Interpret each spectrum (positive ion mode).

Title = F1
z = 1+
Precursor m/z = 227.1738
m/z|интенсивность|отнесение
227.172|999|C12H23N2O2+ (precursor)
199.177|141|
183.152|72|
182.151|154|
154.156|100|
114.092|73|C6H12NO+ (C6H11NO lost)
108.045|56|C6H6NO+ (C6H17NO lost)
86.096|460|C5H12N+ (C7H11NO2 lost)
69.034|72|C4H5O+ (C8H18N2O lost)
55.051|69|
Assignment: Tentative composition C12H23N2O2+. Likely class: Carboxylic acids and derivatives. Estimated probability 0.90. RT = 1.5 min.
Ranked candidates for C12H22N2O2 [M+H]+: Cyclo(L-leucyl-leucyl), CC(C)CC1NC(=O)C(CC(C)C)NC1=O, p=0.14; Crotetamide, CC=CC(=O)N(CC)C(CC)C(=O)N(C)C, p=0.10; Cyclo-(Leu-Ile), CCC(C)C1N=C(O)C(CC(C)C)N=C1O, p=0.06; something else, p=0.70

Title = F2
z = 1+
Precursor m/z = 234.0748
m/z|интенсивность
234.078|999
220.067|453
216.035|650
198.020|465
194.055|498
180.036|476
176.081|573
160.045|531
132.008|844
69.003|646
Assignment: Composition C12H12NO4+; not identified further. A better scan would help confirm this. RT = 1.4 min

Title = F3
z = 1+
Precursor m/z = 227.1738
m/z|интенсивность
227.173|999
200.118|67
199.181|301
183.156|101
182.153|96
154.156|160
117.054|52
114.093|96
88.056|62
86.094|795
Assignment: Composition C12H23N2O2+; not identified further. A better scan would help confirm this. RT = 1.4 min

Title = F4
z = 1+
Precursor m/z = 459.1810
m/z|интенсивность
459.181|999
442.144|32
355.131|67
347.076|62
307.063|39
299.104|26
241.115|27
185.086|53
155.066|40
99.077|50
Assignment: Composition C19H32NaO11+; not identified further. A better scan would help confirm this. RT = 1.4 min

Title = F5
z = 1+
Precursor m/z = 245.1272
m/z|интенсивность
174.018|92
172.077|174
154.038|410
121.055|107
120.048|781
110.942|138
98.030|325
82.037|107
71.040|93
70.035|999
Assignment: Tentative composition C14H17N2O2+. A better scan would help confirm this. Much of the strong signal is not assigned to this ion. RT = 1.3 min

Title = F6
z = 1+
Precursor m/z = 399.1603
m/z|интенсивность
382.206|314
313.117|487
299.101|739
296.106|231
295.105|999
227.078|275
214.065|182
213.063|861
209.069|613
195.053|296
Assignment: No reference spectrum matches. No formula scored well. RT = 1.6 min

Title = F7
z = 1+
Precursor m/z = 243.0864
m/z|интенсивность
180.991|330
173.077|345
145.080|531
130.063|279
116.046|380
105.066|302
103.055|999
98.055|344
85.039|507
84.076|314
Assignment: Tentatively lumichrome, Cc1cc2nc3[nH]c(=O)[nH]c(=O)c3nc2cc1C (C12H10N4O2, [M+H]+). Much of the strong signal is not assigned to this ion. RT = 1.4 min

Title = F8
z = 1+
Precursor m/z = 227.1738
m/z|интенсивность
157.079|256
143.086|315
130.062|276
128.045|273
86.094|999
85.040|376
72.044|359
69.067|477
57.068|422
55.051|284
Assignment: Composition C12H23N2O2+; not identified further. A better scan would help confirm this. Much of the strong signal is not assigned to this ion. RT = 1.5 min

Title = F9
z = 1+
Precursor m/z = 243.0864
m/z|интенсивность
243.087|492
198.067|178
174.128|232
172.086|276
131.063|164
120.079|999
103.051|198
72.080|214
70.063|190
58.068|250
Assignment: Composition C12H11N4O2+; not identified further. A better scan would help confirm this. Much of the strong signal is not assigned to this ion. RT = 1.4 min

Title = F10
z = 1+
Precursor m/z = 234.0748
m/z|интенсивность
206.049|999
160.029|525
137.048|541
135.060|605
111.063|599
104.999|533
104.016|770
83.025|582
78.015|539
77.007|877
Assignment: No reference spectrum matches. No formula scored well. Low-mass fragments fit 83.025 C3H3N2O+. RT = 1.4 min

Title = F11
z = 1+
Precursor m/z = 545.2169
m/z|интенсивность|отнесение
355.131|629|
300.109|774|
299.106|850|
281.100|614|
269.093|999|
243.101|575|
213.070|970|C17H9+
195.059|906|
183.060|626|
139.083|500|
Assignment: Likely formula C23H38O13 ([M+Na]+, ion C23H38NaO13+). Likely class: Carboxylic acids and derivatives. A better scan would help confirm this. Estimated probability 0.92. RT = 1.6 min

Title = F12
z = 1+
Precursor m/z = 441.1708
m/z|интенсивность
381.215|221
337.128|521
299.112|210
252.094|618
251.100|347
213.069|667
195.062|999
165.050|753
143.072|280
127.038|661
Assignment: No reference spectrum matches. No formula scored well. RT = 1.7 min

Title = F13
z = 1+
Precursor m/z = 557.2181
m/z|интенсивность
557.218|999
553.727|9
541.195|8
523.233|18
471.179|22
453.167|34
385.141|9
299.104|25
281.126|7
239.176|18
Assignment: Composition C24H38NaO13+; not identified further. A better scan would help confirm this. RT = 1.9 min

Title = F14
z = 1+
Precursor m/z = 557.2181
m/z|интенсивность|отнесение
453.172|189|
385.137|127|C14H25O12+ (C10H13NaO lost)
367.136|160|
299.108|610|
281.098|883|
213.072|504|C8H14NaO5+
196.065|295|
195.059|999|
177.113|130|C8H17O4+
140.064|248|
Assignment: Composition C24H38NaO13+; not identified further. Likely class: Carboxylic acids and derivatives. Estimated probability 1.00. RT = 1.9 min

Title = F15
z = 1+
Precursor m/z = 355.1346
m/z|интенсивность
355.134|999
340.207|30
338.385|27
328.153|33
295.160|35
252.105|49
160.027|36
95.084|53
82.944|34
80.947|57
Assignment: Composition C15H24NaO8+; not identified further. A better scan would help confirm this. RT = 1.6 min

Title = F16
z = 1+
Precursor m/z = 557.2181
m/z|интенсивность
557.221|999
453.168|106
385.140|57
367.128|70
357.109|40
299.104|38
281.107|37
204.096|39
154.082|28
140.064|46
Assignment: Composition C24H38NaO13+; not identified further. A better scan would help confirm this. RT = 1.9 min

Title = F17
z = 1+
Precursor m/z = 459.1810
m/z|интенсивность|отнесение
395.962|175|
355.134|271|C15H24NaO8+ (C4H8O3 lost)
299.102|153|
270.108|165|
269.098|999|C11H18NaO6+ (C8H14O5 lost)
214.069|268|
213.070|544|C17H9+
183.055|395|
127.036|386|C4H8NaO3+
87.047|189|
Assignment: Likely formula C19H32O11 ([M+Na]+, ion C19H32NaO11+). Likely class: Carboxylic acids and derivatives. A better scan would help confirm this. Estimated probability 0.92. RT = 1.4 min.
Ranked candidates for C19H32O11 [M+Na]+: CC(O)CC(=O)OC(C)CC(=O)OC(C)CC(=O)OC(C)CC(=O)OCC(O)CO, p=0.35; something else, p=0.65

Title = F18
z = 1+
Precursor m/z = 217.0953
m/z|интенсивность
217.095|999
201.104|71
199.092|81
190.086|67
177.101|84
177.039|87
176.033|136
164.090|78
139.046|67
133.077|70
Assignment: Tentative composition C12H13N2O2+. A better scan would help confirm this. RT = 1.5 min

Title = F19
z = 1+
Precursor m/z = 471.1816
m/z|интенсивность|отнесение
471.185|999|C20H32NaO11+ (precursor)
386.152|27|
385.148|79|
367.133|60|C16H24NaO8+ (C4H8O3 lost)
299.110|103|
282.100|35|
281.098|164|
213.074|44|
195.063|53|
127.034|26|
Assignment: [M+Na]+ of C20H32O11, probably CC(O)CC(=O)OC(C)CC(=O)OC(C)CC(=O)OC(C)CC(=O)OC(C)CC(=O)O. Likely class: Carboxylic acids and derivatives. Estimated probability 0.76. RT = 1.7 min.
Ranked candidates for C20H32O11 [M+Na]+: CC(O)CC(=O)OC(C)CC(=O)OC(C)CC(=O)OC(C)CC(=O)OC(C)CC(=O)O, p=0.76; something else, p=0.24

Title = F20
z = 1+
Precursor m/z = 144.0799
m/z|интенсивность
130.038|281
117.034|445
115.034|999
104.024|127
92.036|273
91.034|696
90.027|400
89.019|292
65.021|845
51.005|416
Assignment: Tentative composition C10H10N+. A better scan would help confirm this. Much of the strong signal is not assigned to this ion. RT = 1.5 min

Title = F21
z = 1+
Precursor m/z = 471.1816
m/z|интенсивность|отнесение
471.184|999|C20H32NaO11+ (precursor)
385.142|155|C16H26NaO9+ (C4H6O2 lost)
367.137|172|
357.100|97|
299.112|332|
296.063|104|
281.097|545|C12H18NaO6+ (C8H14O5 lost)
280.987|95|
255.079|90|
57.031|70|
Assignment: [M+Na]+ of C20H32O11, probably CC(O)CC(=O)OC(C)CC(=O)OC(C)CC(=O)OC(C)CC(=O)OC(C)CC(=O)O. Likely class: Carboxylic acids and derivatives. A better scan would help confirm this. Estimated probability 0.73. RT = 1.7 min.
Ranked candidates for C20H32O11 [M+Na]+: CC(O)CC(=O)OC(C)CC(=O)OC(C)CC(=O)OC(C)CC(=O)OC(C)CC(=O)O, p=0.73; something else, p=0.27

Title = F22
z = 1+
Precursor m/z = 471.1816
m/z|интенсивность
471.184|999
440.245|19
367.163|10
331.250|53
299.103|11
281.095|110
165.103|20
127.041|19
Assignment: Composition C20H32NaO11+; not identified further. A better scan would help confirm this. RT = 1.7 min

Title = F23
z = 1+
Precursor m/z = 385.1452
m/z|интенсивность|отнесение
385.146|999|C16H26NaO9+ (precursor)
300.124|22|
299.108|362|C12H20NaO7+ (C4H6O2 lost)
281.741|20|
281.101|221|
274.019|29|
258.082|28|
213.074|380|
196.063|25|
195.063|120|
Assignment: [M+Na]+ of C16H26O9, probably CC(O)CC(=O)OC(C)CC(=O)OC(C)CC(=O)OC(C)CC(=O)O. Likely class: Carboxylic acids and derivatives. Estimated probability 0.78. RT = 1.5 min.
Ranked candidates for C16H26O9 [M+Na]+: CC(O)CC(=O)OC(C)CC(=O)OC(C)CC(=O)OC(C)CC(=O)O, p=0.78; something else, p=0.22

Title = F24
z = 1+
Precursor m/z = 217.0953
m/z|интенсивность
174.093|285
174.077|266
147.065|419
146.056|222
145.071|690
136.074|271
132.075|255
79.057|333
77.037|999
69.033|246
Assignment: Tentative composition C12H13N2O2+. A better scan would help confirm this. Much of the strong signal is not assigned to this ion. RT = 1.5 min

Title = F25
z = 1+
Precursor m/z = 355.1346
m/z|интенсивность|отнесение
355.137|631|C15H24NaO8+ (precursor)
251.089|162|
219.096|248|C11H16NaO3+ (C4H8O5 lost)
215.119|160|
213.071|999|C8H14NaO5+ (C7H10O3 lost)
183.061|209|C7H12NaO4+ (C8H12O4 lost)
178.079|186|
144.066|166|
140.061|262|
81.032|160|
Assignment: Likely formula C15H24O8 ([M+Na]+, ion C15H24NaO8+). A better scan would help confirm this. Estimated probability 0.90. RT = 1.6 min.
Ranked candidates for C15H24O8 [M+Na]+: CC(O)CC(=O)OC(C)CC(=O)OC(C)CC(=O)OC(C)C=O (in silico), p=0.14; something else, p=0.86

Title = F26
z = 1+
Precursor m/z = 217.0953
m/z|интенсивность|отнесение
217.096|999|C12H13N2O2+ (precursor)
200.088|52|
199.085|233|C12H11N2O+ (H2O lost)
189.098|25|
175.087|127|C10H11N2O+ (C2H2O lost)
173.068|113|
155.057|26|
132.065|20|
87.042|29|C4H7O2+ (C8H6N2 lost)
69.032|69|C4H5O+ (C8H8N2O lost)
Assignment: Tentative composition C12H13N2O2+. Estimated probability 0.59. RT = 1.7 min

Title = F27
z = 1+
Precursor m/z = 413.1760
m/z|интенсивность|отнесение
413.177|999|C18H30NaO9+ (precursor)
327.145|206|C16H23O7+ (C2H7NaO2 lost)
309.125|296|
299.106|691|C12H20NaO7+ (C6H10O2 lost)
272.126|189|
241.103|305|C10H18NaO5+ (C8H12O4 lost)
223.089|376|
214.076|377|
213.067|382|
193.099|221|
Assignment: Likely formula C18H30O9 ([M+Na]+, ion C18H30NaO9+). Likely class: Carboxylic acids and derivatives. A better scan would help confirm this. Estimated probability 0.90. RT = 1.8 min.
Ranked candidates for C18H30O9 [M+Na]+: CCOC(=O)CC(C)OC(=O)CC(C)OC(=O)CC(C)OC(=O)CC(C)O (in silico), p=0.13; something else, p=0.87

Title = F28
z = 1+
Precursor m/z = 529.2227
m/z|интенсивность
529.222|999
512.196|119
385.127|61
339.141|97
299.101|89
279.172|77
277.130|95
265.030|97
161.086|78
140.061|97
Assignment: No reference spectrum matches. Candidate ion formulas, none certain: C30H33N4O3S+ (score 0.10, explains 92%). Neutral losses: NH3 to 512.196. RT = 1.8 min

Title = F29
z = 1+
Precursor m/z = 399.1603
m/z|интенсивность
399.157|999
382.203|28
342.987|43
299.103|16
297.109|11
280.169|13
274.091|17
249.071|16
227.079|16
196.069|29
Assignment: Composition C17H28NaO9+; not identified further. A better scan would help confirm this. RT = 1.7 min

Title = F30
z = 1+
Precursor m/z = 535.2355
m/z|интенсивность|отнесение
259.118|99|C12H19O6+
241.108|86|C12H17O5+
191.090|82|C8H15O5+
173.085|163|
156.068|89|
155.071|582|C8H11O3+
141.093|81|
105.053|109|C4H9O3+
87.041|79|
69.033|999|C4H5O+
Assignment: Tentatively CC(O)CC(=O)OC(C)CC(=O)OC(C)CC(=O)OC(C)CC(=O)OC(C)CC(=O)OC(C)CC(=O)O (C24H38O13, [M+H]+). Estimated probability 0.70. RT = 1.8 min.
Ranked candidates for C24H38O13 [M+H]+: CC(O)CC(=O)OC(C)CC(=O)OC(C)CC(=O)OC(C)CC(=O)OC(C)CC(=O)OC(C)CC(=O)O, p=0.70; something else, p=0.30

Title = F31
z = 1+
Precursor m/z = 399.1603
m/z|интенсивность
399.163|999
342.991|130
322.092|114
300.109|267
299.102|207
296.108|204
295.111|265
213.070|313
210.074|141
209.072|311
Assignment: Composition C17H28NaO9+; not identified further. A better scan would help confirm this. RT = 1.8 min

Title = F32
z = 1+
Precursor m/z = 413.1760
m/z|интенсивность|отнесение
413.180|999|C18H30NaO9+ (precursor)
360.127|104|
356.139|50|
327.139|79|C14H24NaO7+ (C4H6O2 lost)
319.999|21|
301.087|25|C11H18NaO8+ (C7H12O lost)
299.117|58|
279.178|43|C13H27O6+ (C5H3NaO3 lost)
230.113|36|
214.079|19|
Assignment: Likely formula C18H30O9 ([M+Na]+, ion C18H30NaO9+). Likely class: Carboxylic acids and derivatives. A better scan would help confirm this. Estimated probability 0.90. RT = 1.8 min.
Ranked candidates for C18H30O9 [M+Na]+: CCOC(=O)CC(C)OC(=O)CC(C)OC(=O)CC(C)OC(=O)CC(C)O (in silico), p=0.13; something else, p=0.87

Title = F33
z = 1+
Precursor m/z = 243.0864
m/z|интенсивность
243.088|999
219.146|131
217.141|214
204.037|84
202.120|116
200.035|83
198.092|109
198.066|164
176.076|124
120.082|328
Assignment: Composition C12H11N4O2+; not identified further. A better scan would help confirm this. RT = 1.4 min

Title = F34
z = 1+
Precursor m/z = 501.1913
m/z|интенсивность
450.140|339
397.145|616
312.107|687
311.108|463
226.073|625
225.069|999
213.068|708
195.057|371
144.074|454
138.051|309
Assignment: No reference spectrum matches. No formula scored well. RT = 1.5 min

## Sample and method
Sample origin: Antarctic bacteria
Instrument: Agilent QTOF
Medium: R2YE
Treatment: sodium nitroprusside (SNP)
Dataset: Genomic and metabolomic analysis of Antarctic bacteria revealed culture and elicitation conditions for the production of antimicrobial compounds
